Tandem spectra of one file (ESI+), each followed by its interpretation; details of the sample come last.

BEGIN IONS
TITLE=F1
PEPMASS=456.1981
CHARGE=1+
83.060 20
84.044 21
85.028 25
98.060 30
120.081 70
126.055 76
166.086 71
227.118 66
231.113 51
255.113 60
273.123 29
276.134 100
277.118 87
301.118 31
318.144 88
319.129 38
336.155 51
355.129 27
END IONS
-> Precursor loses C6H12O6 to 276.134. Small ions: 126.055 C6H8NO2+, 120.081 C8H10N+, 98.060 C5H8NO+, 85.028 C4H5O2+, 84.044 C4H6NO+, 83.060 C4H7N2+. Tentative formulas, best first: C21H26N7O5+ (100% of fragment height). Retention 1.6 min.

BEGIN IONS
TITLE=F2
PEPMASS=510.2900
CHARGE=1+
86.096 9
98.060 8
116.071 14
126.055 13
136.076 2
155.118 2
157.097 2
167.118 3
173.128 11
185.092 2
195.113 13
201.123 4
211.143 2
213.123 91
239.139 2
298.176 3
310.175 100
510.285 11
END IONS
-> Small ions: 173.128 C8H17N2O2+, 126.055 C6H8NO2+, 116.071 C5H10NO2+, 98.060 C5H8NO+, 86.096 C5H12N+. Retention 1.8 min.

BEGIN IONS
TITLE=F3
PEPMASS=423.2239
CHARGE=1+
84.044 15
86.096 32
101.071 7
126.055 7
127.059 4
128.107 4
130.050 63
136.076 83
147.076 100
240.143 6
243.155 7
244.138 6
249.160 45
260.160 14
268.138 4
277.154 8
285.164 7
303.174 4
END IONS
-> Tentatively Tyr-Leu-Gln, CC(C)CC(NC(=O)C(N)Cc1ccc(O)cc1)C(=O)NC(CCC(N)=O)C(=O)O or a related isomer (C20H30N4O6, [M+H]+). Likely class: Polypeptides. Confidence 0.52. Retention 1.1 min.
Structure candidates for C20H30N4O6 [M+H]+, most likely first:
- Tyr-Leu-Gln, CC(C)CC(NC(=O)C(N)Cc1ccc(O)cc1)C(=O)NC(CCC(N)=O)C(=O)O (18%)
- something else (82%)
Annotated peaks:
- 277.154 = C15H21N2O3+
- 260.160 = C11H22N3O4+
- 249.160 = C14H21N2O2+
- 147.076 = C5H11N2O3+
- 136.076 = C8H10NO+
- 130.050 = C5H8NO3+
- 128.107 = C7H14NO+
- 126.055 = C6H8NO2+
- 101.071 = C4H9N2O+
- 86.096 = C5H12N+
- 84.044 = C4H6NO+

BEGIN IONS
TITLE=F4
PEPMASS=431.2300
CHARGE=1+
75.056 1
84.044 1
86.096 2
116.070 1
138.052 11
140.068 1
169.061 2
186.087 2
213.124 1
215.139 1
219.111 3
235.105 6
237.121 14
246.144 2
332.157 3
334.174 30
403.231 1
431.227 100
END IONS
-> Small ions: 169.061 C7H9N2O3+, 86.096 C5H12N+. Retention 0.8 min.

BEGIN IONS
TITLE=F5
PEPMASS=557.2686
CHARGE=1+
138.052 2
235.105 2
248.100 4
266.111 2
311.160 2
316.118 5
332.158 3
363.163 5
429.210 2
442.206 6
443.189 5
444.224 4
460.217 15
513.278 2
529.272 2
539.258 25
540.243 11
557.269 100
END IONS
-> Tentative composition C25H38N6NaO7+. Confidence 0.80. Retention 0.7 min.
Annotated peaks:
- 557.269 = C25H38N6NaO7+ precursor
- 540.243 = C25H35N5NaO7+ (loss of NH3)
- 539.258 = C25H36N6NaO6+ (loss of H2O)
- 513.278 = C24H38N6NaO5+ (loss of CO2)
- 460.217 = C20H31N5NaO6+ (loss of C5H7NO)
- 444.224 = C22H30N5O5+
- 443.189 = C20H28N4NaO6+
- 442.206 = C20H29N5NaO5+
- 316.118 = C17H18NO5+
- 266.111 = C10H17N3NaO4+
- 138.052 = C5H9NNaO2+

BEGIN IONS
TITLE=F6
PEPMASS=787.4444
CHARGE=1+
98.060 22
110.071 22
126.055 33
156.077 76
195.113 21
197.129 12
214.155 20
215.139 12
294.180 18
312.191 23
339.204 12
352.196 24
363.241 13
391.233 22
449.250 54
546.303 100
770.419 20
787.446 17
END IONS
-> Precursor loses NH3 to 770.419. Small ions: 156.077 C6H10N3O2+, 98.060 C5H8NO+. Retention 1.7 min.

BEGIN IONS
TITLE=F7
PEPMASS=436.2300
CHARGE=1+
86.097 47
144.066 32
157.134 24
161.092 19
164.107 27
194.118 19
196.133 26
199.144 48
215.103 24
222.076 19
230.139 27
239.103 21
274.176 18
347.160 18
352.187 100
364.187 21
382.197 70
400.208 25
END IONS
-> C18H34N3O9+; most likely C18H33N3O9 as [M+H]+. No structure assigned. Confidence 0.76. Retention 1.1 min.
Annotated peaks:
- 400.208 = C18H30N3O7+ (loss of 2 H2O)
- 382.197 = C18H28N3O6+ (loss of 3 H2O)
- 364.187 = C18H26N3O5+ (loss of H8O4)
- 352.187 = C17H26N3O5+ (loss of CH8O4)
- 347.160 = C18H23N2O5+ (loss of H11NO4)
- 274.176 = C12H24N3O4+
- 239.103 = C11H15N2O4+
- 230.139 = C11H20NO4+
- 222.076 = C11H12NO4+
- 215.103 = C9H15N2O4+
- 199.144 = C10H19N2O2+
- 196.133 = C11H18NO2+
- 194.118 = C11H16NO2+
- 164.107 = C10H14NO+
- 161.092 = C6H13N2O3+
- 157.134 = C8H17N2O+
- 144.066 = C6H10NO3+
- 86.097 = C5H12N+

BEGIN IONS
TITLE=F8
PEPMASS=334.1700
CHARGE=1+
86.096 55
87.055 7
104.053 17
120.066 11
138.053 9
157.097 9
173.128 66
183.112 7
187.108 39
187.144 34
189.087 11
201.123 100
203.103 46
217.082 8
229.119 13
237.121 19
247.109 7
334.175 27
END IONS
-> Small ions: 120.066 C4H10NO3+, 87.055 C3H7N2O+, 86.096 C5H12N+. Retention 0.5 min.

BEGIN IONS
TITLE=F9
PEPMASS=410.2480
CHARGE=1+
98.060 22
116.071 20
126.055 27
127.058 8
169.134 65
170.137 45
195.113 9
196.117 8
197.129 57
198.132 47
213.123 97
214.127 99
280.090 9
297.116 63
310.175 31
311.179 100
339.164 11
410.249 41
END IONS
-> Tentative composition C20H33N4O5+. What was isolated is the M+1 isotope of that ion. Retention 0.8 min.

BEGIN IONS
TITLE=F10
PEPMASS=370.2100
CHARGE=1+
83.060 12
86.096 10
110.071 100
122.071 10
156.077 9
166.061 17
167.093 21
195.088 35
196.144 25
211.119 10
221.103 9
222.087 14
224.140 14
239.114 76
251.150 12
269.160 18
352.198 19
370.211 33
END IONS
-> Tentatively CCC(C)C(NC(=O)C(Cc1cnc[nH]1)NC(=O)C(N)C(C)O)C(=O)O or a related isomer (C16H27N5O5, [M+H]+). Likely class: Polypeptides. Confidence 0.51. Retention 0.5 min.
Annotated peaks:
- 370.211 = C16H28N5O5+ precursor
- 352.198 = C16H26N5O4+ (loss of H2O)
- 269.160 = C12H21N4O3+
- 251.150 = C12H19N4O2+
- 239.114 = C10H15N4O3+
- 224.140 = C11H18N3O2+
- 222.087 = C10H12N3O3+
- 221.103 = C10H13N4O2+
- 211.119 = C9H15N4O2+
- 196.144 = C10H18N3O+
- 195.088 = C8H11N4O2+
- 167.093 = C7H11N4O+
- 166.061 = C7H8N3O2+
- 156.077 = C6H10N3O2+
- 122.071 = C6H8N3+
- 110.071 = C5H8N3+
- 86.096 = C5H12N+
- 83.060 = C4H7N2+

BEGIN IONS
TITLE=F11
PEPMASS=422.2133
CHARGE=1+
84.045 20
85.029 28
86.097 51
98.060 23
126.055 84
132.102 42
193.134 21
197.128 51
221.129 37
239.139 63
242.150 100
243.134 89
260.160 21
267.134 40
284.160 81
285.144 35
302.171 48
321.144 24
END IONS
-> C17H32N3O9+; most likely C17H31N3O9 as [M+H]+. No structure assigned. Confidence 0.81. Retention 1.2 min.
Annotated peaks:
- 321.144 = C16H21N2O5+
- 302.171 = C13H24N3O5+
- 285.144 = C13H21N2O5+
- 284.160 = C13H22N3O4+
- 260.160 = C11H22N3O4+
- 243.134 = C11H19N2O4+
- 242.150 = C11H20N3O3+
- 239.139 = C12H19N2O3+
- 221.129 = C12H17N2O2+
- 197.128 = C10H17N2O2+
- 193.134 = C11H17N2O+
- 132.102 = C6H14NO2+
- 126.055 = C6H8NO2+
- 98.060 = C5H8NO+
- 86.097 = C5H12N+
- 85.029 = C4H5O2+
- 84.045 = C4H6NO+

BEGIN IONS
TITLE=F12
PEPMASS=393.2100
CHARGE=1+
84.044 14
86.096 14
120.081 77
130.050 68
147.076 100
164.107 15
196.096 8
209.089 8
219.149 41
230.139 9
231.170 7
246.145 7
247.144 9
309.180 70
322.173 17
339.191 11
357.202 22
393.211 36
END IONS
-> C17H30N4NaO5+; most likely C17H30N4O5 as [M+Na]+. No structure assigned. This ion alone may not settle the call. Confidence 0.81. Retention 1.0 min.
Annotated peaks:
- 393.211 = C17H30N4NaO5+ precursor
- 339.191 = C17H27N2O5+ (loss of H3N2Na)
- 322.173 = C14H25N3NaO4+ (loss of C3H5NO)
- 309.180 = C16H25N2O4+ (loss of CH5N2NaO)
- 247.144 = C14H19N2O2+
- 246.145 = C10H20N3O4+
- 231.170 = C11H23N2O3+
- 230.139 = C11H20NO4+
- 219.149 = C13H19N2O+
- 209.089 = C8H14N2NaO3+
- 196.096 = C10H14NO3+
- 164.107 = C10H14NO+
- 147.076 = C5H11N2O3+
- 130.050 = C5H8NO3+
- 120.081 = C8H10N+
- 86.096 = C5H12N+
- 84.044 = C4H6NO+

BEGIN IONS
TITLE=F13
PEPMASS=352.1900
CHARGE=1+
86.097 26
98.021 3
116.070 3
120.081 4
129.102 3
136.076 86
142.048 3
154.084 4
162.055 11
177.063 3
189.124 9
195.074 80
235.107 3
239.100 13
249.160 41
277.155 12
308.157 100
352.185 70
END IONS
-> Small ions: 136.076 C8H10NO+, 86.097 C5H12N+. Retention 1.3 min.

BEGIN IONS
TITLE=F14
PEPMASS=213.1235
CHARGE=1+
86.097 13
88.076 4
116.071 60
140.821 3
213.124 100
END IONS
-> C10H17N2O3+; most likely C10H16N2O3 as [M+H]+. No structure assigned. Likely class: Carboxylic acids and derivatives. Confidence 0.72. Retention 1.2 min.
Structure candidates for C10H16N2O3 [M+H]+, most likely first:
- Pro-Pro, O=C(O)C1CCCN1C(=O)C1CCCN1 (44%)
- something else (56%)
Annotated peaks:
- 213.124 = C10H17N2O3+ precursor
- 116.071 = C5H10NO2+ (loss of C5H7NO)
- 88.076 = C4H10NO+
- 86.097 = C5H12N+

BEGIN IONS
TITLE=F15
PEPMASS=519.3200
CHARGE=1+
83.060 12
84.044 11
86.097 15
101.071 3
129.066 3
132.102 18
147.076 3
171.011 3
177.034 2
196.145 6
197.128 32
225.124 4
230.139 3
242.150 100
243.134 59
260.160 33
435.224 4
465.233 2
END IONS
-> Small ions: 132.102 C6H14NO2+, 86.097 C5H12N+, 84.044 C4H6NO+, 83.060 C4H7N2+. Tentative formulas, best first: C24H47N4O6S+ (95% of fragment height). Retention 0.7 min.

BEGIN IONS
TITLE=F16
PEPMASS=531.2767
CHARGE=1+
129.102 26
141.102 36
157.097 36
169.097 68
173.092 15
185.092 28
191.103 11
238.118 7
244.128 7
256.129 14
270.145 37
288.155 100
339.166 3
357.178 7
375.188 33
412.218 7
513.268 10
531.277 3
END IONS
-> Small ions: 173.092 C7H13N2O3+, 169.097 C8H13N2O2+, 157.097 C7H13N2O2+, 141.102 C7H13N2O+. Tentative formulas, best first: C22H39N6O9+ (100% of fragment height). Retention 0.8 min.

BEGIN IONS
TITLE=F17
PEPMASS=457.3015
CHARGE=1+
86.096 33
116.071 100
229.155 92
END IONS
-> Ion formula C22H41N4O6+; adduct and structure open. Confidence 0.98. Retention 1.1 min.
Annotated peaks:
- 229.155 = C11H21N2O3+
- 116.071 = C5H10NO2+
- 86.096 = C5H12N+

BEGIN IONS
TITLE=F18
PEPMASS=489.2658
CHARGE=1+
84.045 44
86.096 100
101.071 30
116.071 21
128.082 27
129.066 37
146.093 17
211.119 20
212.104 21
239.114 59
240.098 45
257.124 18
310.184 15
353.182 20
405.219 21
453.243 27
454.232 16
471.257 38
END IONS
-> Tentative composition C20H37N6O8+. Confidence 0.57. Retention 0.8 min.
Annotated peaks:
- 471.257 = C20H35N6O7+ (loss of H2O)
- 353.182 = C16H25N4O5+
- 240.098 = C10H14N3O4+
- 239.114 = C10H15N4O3+
- 212.104 = C9H14N3O3+
- 211.119 = C9H15N4O2+
- 146.093 = C5H12N3O2+
- 129.066 = C5H9N2O2+
- 128.082 = C5H10N3O+
- 116.071 = C5H10NO2+
- 101.071 = C4H9N2O+
- 86.096 = C5H12N+
- 84.045 = C4H6NO+

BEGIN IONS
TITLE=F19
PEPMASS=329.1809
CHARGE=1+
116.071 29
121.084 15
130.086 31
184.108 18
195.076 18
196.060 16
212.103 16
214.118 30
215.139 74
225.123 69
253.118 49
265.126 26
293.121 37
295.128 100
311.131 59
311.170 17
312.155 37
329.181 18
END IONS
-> Tentative composition C14H25N4O5+. Confidence 0.61. Retention 0.5 min.
Annotated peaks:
- 329.181 = C14H25N4O5+ precursor
- 312.155 = C14H22N3O5+ (loss of NH3)
- 311.170 = C14H23N4O4+ (loss of H2O)
- 253.118 = C12H17N2O4+ (loss of C2H8N2O)
- 225.123 = C11H17N2O3+
- 215.139 = C10H19N2O3+
- 214.118 = C9H16N3O3+
- 212.103 = C9H14N3O3+
- 196.060 = C9H10NO4+
- 195.076 = C9H11N2O3+
- 184.108 = C8H14N3O2+
- 130.086 = C6H12NO2+
- 116.071 = C5H10NO2+

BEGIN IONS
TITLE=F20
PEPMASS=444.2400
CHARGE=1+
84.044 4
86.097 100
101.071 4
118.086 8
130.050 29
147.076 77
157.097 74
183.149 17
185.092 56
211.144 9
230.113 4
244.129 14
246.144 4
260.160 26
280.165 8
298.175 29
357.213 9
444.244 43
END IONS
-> Small ions: 157.097 C7H13N2O2+, 147.076 C5H11N2O3+, 130.050 C5H8NO3+, 118.086 C5H12NO2+, 86.097 C5H12N+. Retention 0.9 min.

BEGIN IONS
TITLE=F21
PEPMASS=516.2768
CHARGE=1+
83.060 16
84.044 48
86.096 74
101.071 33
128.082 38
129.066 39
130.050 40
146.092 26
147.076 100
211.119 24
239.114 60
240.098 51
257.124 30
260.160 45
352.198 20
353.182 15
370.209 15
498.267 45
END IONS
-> C21H38N7O8+; most likely C21H37N7O8 as [M+H]+. No structure assigned. Likely class: Polypeptides. Confidence 0.90. Retention 0.5 min.
Annotated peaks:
- 498.267 = C21H36N7O7+ (loss of H2O)
- 370.209 = C16H28N5O5+
- 353.182 = C16H25N4O5+
- 260.160 = C11H22N3O4+
- 240.098 = C10H14N3O4+
- 239.114 = C10H15N4O3+
- 211.119 = C9H15N4O2+
- 147.076 = C5H11N2O3+
- 146.092 = C5H12N3O2+
- 130.050 = C5H8NO3+
- 129.066 = C5H9N2O2+
- 128.082 = C5H10N3O+
- 101.071 = C4H9N2O+
- 86.096 = C5H12N+
- 84.044 = C4H6NO+
- 83.060 = C4H7N2+

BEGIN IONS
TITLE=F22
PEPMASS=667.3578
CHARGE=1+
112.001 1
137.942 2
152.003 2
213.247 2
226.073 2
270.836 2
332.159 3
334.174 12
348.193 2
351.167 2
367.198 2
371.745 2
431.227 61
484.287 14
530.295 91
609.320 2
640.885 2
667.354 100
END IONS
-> Tentative formulas, best first: C37H51N2O9+ (79% of fragment height). Retention 0.9 min.

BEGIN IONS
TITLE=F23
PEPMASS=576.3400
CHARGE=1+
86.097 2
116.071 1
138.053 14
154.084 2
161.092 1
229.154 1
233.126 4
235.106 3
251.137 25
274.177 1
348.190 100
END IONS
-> Tentative formulas, best first: C32H47N3NaO5+ (100% of fragment height). Retention 1.0 min.

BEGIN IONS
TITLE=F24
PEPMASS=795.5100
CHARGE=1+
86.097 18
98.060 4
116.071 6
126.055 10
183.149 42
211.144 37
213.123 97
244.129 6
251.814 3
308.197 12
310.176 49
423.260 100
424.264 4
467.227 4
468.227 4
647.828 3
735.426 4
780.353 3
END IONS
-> Small ions: 126.055 C6H8NO2+, 116.071 C5H10NO2+, 86.097 C5H12N+. Retention 1.6 min.

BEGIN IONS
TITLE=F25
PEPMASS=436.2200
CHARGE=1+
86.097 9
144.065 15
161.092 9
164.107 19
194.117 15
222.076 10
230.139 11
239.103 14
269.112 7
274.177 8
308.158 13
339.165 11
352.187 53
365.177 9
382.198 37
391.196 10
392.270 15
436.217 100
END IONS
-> Small ions: 164.107 C10H14NO+, 161.092 C6H13N2O3+, 144.065 C6H10NO3+, 86.097 C5H12N+. Retention 1.3 min.

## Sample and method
Species: Zea mays
Mass spectrometer: Q-Exactive
Preparation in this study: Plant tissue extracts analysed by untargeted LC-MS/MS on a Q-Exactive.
Time: time point T2
Treatment: uninoculated control
Material: seed
Data set: Corn Time Laps II
Repository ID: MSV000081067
